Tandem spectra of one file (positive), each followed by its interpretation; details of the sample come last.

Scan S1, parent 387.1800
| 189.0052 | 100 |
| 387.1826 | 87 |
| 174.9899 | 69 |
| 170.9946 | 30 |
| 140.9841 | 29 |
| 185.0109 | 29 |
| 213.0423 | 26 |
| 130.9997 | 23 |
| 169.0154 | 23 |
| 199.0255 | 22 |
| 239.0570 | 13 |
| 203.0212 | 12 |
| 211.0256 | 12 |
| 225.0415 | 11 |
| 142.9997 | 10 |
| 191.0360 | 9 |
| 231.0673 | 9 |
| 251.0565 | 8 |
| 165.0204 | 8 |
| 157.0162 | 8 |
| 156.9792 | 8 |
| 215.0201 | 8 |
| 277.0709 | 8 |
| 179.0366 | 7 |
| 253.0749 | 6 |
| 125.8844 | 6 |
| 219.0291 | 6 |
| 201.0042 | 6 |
Likely metal adduct ion. Estimated probability 0.83. Observed at 476 s.

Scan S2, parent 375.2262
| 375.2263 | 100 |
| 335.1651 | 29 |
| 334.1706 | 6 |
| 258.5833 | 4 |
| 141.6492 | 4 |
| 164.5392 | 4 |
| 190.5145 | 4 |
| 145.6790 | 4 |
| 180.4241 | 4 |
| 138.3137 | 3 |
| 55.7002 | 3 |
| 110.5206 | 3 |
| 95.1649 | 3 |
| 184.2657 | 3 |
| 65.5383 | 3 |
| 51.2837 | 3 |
Tentative composition C21H31N2O4+. This scan alone may not settle the call. Observed at 476 s.

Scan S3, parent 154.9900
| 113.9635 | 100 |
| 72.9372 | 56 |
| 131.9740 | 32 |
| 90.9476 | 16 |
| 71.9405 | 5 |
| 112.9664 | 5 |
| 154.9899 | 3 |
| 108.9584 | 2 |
Likely inorganic or metal-containing ion. Estimated probability 0.80. Observed at 478 s.

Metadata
Organism or sample type: Mus musculus
Instrument: Q Exactive
Preparation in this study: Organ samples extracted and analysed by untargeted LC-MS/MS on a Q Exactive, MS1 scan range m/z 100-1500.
Sex: female
Material: spleen
Title: ABX 3D Mouse Plates 22-28
Keywords: 3DMouse
